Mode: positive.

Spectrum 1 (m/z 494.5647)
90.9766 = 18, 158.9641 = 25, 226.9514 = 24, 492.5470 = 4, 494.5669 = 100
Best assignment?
Likely inorganic or metal-containing ion. This scan alone may not settle the call. Confidence 0.53. It comes off at 11.6 min.

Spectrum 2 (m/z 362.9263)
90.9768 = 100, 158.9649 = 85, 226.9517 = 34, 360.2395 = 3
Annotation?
Likely inorganic or metal-containing ion. Confidence 0.80. It comes off at 11.7 min.

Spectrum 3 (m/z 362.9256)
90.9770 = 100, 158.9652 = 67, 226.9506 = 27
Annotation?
Likely inorganic or metal-containing ion. Confidence 0.80. It comes off at 10.7 min.

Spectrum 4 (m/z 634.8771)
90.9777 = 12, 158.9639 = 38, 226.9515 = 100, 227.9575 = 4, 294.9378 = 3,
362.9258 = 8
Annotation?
Likely inorganic or metal-containing ion. Confidence 0.80. It comes off at 11.8 min.

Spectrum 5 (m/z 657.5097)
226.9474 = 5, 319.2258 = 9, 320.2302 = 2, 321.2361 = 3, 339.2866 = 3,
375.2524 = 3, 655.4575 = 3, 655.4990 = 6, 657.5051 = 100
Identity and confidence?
Tentative composition C39H70NaO6+. This scan alone may not settle the call. It comes off at 10.6 min.

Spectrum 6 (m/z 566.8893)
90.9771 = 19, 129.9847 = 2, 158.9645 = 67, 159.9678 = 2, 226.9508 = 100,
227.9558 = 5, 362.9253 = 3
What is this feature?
Likely inorganic or metal-containing ion. Confidence 0.80. It comes off at 10.8 min.

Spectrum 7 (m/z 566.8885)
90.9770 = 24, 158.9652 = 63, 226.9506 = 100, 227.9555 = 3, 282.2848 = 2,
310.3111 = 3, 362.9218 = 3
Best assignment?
Likely inorganic or metal-containing ion. Confidence 0.80. It comes off at 10.3 min.

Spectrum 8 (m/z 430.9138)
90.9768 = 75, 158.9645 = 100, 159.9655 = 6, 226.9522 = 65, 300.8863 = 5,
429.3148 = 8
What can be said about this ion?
Reads as salt cluster ion (C6H6O12Na7+). Confidence 0.84. It comes off at 10.1 min.

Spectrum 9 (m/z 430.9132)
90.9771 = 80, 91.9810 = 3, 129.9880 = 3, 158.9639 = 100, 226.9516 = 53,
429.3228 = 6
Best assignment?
Likely inorganic or metal-containing ion. Confidence 0.80. It comes off at 11.8 min.

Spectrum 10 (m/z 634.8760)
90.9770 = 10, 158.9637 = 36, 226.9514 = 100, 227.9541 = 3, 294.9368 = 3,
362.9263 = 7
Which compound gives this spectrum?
Likely inorganic or metal-containing ion. Confidence 0.80. It comes off at 11.2 min.

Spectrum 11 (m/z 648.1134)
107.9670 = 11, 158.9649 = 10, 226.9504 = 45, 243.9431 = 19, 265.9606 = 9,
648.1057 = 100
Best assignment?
Likely inorganic or metal-containing ion. Confidence 0.65. It comes off at 11.0 min.

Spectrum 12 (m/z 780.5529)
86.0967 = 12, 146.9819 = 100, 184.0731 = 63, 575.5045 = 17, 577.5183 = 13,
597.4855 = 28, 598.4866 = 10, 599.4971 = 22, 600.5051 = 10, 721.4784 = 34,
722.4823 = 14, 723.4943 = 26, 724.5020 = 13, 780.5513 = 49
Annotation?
A weak lead: PC 34:2, C42H80NO8P, [M+Na]+. Confidence 0.51. It comes off at 9.9 min.
Assigned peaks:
m/z 86.0967 C5H12N+
m/z 146.9819 C2H5NaO4P+
m/z 721.4784 C39H71NaO8P+ (loss of C3H9N)
m/z 723.4943 C39H73NaO8P+ (loss of C3H7N)
m/z 780.5513 C42H80NNaO8P+ precursor

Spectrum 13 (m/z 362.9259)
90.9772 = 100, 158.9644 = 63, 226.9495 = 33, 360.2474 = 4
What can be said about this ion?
Likely inorganic or metal-containing ion. Confidence 0.80. It comes off at 10.7 min.

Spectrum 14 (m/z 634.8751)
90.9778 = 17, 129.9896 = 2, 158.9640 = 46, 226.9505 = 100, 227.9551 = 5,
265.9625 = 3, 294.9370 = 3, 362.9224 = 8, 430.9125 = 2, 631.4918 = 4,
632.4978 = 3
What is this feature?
Likely inorganic or metal-containing ion. Confidence 0.80. It comes off at 10.7 min.

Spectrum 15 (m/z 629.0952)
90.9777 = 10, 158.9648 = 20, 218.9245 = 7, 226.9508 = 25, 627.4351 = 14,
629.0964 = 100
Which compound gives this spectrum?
Likely inorganic or metal-containing ion. Confidence 0.80. It comes off at 10.8 min.

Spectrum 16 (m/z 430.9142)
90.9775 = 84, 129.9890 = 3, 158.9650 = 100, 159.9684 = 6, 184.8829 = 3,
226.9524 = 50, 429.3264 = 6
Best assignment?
Reads as salt cluster ion (C6H6O12Na7+). Confidence 0.84. It comes off at 10.6 min.

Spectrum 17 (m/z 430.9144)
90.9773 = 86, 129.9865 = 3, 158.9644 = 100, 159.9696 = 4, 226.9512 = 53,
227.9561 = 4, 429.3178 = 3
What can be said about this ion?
Reads as salt cluster ion (C6H6O12Na7+). Confidence 0.84. It comes off at 11.2 min.

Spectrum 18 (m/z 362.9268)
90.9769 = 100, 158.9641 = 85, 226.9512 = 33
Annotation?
Likely inorganic or metal-containing ion. Confidence 0.80. It comes off at 11.2 min.

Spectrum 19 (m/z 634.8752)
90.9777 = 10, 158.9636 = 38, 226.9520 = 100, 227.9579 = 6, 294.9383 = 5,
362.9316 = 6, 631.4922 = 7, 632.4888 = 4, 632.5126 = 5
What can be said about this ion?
Likely inorganic or metal-containing ion. Confidence 0.80. It comes off at 10.2 min.

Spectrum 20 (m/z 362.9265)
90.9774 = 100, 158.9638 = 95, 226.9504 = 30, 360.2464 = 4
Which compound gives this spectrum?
Likely inorganic or metal-containing ion. Confidence 0.80. It comes off at 11.2 min.

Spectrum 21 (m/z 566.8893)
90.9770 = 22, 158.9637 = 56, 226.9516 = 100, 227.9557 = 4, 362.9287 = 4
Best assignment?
Likely inorganic or metal-containing ion. Confidence 0.80. It comes off at 11.3 min.

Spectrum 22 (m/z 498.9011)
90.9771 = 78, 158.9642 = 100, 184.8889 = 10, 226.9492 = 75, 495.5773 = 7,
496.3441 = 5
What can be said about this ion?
Reads as salt cluster ion (C7H3O10F6Na6+). Confidence 0.96. It comes off at 10.2 min.

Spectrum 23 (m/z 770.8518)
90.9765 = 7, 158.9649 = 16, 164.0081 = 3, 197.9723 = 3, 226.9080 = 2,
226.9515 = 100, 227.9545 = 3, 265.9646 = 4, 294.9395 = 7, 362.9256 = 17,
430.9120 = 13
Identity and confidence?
Reads as salt cluster ion (C11H7O18F6Na10+). This scan alone may not settle the call. Confidence 0.88. It comes off at 10.9 min.

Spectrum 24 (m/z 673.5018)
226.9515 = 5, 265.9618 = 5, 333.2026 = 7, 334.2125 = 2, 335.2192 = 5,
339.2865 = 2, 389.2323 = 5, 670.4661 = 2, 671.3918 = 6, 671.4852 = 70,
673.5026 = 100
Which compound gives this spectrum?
Tentative composition C39H70NaO7+. This scan alone may not settle the call. It comes off at 9.9 min.

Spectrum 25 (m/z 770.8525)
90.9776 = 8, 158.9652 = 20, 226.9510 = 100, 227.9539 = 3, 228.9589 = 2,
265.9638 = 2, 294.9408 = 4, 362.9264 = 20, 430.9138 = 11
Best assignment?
Reads as salt cluster ion (C11H7O18F6Na10+). This scan alone may not settle the call. Confidence 0.88. It comes off at 11.5 min.

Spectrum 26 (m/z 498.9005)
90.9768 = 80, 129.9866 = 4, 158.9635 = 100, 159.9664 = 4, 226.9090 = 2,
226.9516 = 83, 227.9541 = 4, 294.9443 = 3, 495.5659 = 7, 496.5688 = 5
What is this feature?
Reads as salt cluster ion (C7H3O10F6Na6+). Confidence 0.96. It comes off at 11.3 min.

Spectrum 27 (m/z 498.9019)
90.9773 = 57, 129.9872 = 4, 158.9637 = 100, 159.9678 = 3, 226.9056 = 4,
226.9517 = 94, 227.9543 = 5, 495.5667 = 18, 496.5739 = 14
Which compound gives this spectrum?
Reads as salt cluster ion (C7H3O10F6Na6+). Confidence 0.96. It comes off at 11.8 min.

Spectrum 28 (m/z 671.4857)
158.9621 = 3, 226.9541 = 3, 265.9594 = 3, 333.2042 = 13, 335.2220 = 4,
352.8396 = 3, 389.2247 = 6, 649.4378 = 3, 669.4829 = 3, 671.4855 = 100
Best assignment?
Tentative composition C39H68NaO7+. It comes off at 10.0 min.

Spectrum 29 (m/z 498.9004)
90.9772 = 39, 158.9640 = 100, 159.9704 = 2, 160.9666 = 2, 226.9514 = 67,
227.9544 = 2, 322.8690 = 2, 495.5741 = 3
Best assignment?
Reads as salt cluster ion (C7H3O10F6Na6+). Confidence 0.96. It comes off at 10.8 min.

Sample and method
Sample origin: Mus musculus
MS platform: impact
Study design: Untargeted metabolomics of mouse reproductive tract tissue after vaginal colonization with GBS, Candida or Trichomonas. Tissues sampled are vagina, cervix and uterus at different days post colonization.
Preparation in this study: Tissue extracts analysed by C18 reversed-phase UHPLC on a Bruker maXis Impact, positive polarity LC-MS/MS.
This injection: material: vagina; method: C18 RP-UHPLC positive maXis Impact; treatment: GBS colonization
Keywords: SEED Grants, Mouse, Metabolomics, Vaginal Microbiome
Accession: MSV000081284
